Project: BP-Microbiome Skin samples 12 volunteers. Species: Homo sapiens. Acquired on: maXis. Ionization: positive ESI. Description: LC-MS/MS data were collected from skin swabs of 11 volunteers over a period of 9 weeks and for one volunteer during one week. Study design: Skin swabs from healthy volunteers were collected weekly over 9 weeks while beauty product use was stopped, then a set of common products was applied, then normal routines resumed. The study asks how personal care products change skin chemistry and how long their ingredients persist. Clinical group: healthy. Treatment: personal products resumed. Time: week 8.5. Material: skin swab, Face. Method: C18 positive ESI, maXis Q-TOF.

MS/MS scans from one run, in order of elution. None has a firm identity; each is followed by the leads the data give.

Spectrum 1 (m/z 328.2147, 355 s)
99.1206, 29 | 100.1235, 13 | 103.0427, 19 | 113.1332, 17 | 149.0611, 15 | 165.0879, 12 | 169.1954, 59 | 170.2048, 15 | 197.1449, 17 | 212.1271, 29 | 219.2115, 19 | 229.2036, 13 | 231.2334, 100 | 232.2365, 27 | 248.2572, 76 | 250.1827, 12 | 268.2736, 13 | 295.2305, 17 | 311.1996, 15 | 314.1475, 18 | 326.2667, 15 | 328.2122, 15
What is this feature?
Mass differences fit SO3 to 248.2572. Fragments with one fitting formula: 169.1954 C12H25+, 113.1332 C8H17+.

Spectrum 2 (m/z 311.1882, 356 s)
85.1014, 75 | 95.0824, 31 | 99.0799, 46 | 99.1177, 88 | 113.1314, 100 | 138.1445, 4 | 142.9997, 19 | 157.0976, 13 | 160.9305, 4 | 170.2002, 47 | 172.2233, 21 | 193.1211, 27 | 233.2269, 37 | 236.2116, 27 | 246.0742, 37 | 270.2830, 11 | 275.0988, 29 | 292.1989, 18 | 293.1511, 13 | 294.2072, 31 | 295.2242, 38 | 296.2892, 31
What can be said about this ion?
Tentatively C12-ae1s (tentative), CCCCCCCCCCCCOCCOS(=O)(=O)O or a related isomer (C14H30O5S, [M+H]+).

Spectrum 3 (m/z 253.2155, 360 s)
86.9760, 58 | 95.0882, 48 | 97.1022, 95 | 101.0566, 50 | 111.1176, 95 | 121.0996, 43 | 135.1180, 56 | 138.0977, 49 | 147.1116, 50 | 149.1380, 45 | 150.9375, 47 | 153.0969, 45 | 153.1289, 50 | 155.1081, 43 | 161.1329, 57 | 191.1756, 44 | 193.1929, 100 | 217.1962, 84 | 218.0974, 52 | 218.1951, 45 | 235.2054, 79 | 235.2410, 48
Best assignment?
Tentative composition C16H29O2+. Some main peaks are unassigned, so the spectrum may be mixed.
